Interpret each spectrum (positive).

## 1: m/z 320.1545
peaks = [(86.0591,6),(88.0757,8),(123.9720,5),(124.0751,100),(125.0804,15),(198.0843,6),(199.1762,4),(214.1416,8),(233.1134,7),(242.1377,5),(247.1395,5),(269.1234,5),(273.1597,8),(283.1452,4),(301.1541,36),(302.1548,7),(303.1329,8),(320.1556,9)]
By mass alone: 88.0757 C4H10NO+, 86.0591 C4H8NO+. No formula scored well. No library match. RT = 267 s

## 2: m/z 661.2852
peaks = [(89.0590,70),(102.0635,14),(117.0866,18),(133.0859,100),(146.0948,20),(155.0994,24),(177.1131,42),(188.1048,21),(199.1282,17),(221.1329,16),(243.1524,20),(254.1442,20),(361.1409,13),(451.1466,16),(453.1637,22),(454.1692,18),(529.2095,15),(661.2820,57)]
By mass alone: 133.0859 C6H13O3+, 89.0590 C4H9O2+. Commonly read as 133.0859 (polyethylene glycol unit), 89.0590 (polyethylene glycol unit), though other structures fit. No formula scored well. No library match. RT = 268 s

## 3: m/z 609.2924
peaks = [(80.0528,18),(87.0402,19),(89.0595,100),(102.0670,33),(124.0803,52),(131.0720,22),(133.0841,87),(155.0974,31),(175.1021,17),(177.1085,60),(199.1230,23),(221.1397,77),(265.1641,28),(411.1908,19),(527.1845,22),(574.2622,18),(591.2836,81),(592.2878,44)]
Losses from the precursor: H2O to 591.2836. By mass alone: 89.0595 C4H9O2+. Commonly read as 89.0595 (polyethylene glycol unit), though other structures fit. No formula scored well. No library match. RT = 274 s

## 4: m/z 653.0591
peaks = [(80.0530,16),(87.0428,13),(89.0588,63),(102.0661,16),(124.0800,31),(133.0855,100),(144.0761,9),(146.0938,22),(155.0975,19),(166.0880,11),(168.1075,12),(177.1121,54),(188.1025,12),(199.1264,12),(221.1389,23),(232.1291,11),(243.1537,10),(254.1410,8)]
By mass alone: 144.0761 C5H10N3O2+, 89.0588 C4H9O2+. Commonly read as 89.0588 (polyethylene glycol unit), though other structures fit. No formula scored well. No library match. RT = 274 s

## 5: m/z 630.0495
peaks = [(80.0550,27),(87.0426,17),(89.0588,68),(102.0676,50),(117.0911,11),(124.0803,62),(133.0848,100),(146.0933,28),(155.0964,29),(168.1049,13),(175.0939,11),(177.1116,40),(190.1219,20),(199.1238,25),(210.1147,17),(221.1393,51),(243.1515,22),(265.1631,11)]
By mass alone: 117.0911 C6H13O2+, 89.0588 C4H9O2+. Commonly read as 89.0588 (polyethylene glycol unit), though other structures fit. No formula scored well. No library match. RT = 274 s

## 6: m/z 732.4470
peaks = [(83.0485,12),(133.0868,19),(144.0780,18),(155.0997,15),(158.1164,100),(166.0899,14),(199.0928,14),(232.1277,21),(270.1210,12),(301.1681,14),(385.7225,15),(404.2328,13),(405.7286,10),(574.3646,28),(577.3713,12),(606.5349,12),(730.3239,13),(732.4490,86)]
No formula scored well. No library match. RT = 277 s

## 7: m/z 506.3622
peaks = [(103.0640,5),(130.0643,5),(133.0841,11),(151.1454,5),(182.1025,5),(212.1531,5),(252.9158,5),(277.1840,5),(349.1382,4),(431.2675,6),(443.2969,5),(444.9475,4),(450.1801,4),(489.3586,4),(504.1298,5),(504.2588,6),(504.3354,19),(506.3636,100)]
By mass alone: 130.0643 C9H8N+. Commonly read as 130.0643 (indole methylene), though other structures fit. No formula scored well. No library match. RT = 289 s

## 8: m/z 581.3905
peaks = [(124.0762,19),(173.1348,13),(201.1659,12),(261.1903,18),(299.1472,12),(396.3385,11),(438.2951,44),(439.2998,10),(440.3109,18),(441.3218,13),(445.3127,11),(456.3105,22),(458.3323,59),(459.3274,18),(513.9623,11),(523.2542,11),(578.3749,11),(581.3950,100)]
By mass alone: 124.0762 C7H10NO+. No formula scored well. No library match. RT = 347 s

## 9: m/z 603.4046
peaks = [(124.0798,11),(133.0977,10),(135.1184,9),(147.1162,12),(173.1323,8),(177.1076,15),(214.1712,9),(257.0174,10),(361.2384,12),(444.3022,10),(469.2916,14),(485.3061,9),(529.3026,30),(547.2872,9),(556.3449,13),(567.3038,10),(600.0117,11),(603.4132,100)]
By mass alone: 173.1323 C13H17+, 147.1162 C11H15+. No formula scored well. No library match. RT = 362 s

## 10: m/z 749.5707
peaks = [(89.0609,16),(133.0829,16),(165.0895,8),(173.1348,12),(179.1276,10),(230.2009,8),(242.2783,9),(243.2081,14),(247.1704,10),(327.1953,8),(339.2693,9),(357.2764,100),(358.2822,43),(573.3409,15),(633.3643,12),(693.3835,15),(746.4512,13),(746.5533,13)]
Composition C48H77O6+; not identified further. RT = 408 s

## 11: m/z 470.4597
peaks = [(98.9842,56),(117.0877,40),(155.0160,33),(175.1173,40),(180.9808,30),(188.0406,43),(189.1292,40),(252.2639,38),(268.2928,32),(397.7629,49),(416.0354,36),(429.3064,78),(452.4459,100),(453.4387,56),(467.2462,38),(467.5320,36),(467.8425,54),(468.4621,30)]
Ion formula probably C29H60NO3+. A better scan would help confirm this. Much of the strong signal is not assigned to this ion. RT = 521 s

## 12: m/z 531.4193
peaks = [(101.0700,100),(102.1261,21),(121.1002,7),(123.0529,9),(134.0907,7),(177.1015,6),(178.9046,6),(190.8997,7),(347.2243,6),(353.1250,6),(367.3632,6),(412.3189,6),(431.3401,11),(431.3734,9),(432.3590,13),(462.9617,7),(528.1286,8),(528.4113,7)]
By mass alone: 121.1002 C9H13+, 101.0700 C4H9N2O+. No formula scored well. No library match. RT = 556 s

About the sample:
Organism: Homo sapiens
MS platform: maXis impact HD
Study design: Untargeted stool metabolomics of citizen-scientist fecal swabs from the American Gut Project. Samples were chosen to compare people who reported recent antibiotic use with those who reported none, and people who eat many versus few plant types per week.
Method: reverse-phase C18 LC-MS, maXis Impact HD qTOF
Extract: 90% ethanol-water
Material: stool (fecal swab)
Project: American Gut Phase 1 - Metabolomics
Keywords: human, stool, fecal, metabolome
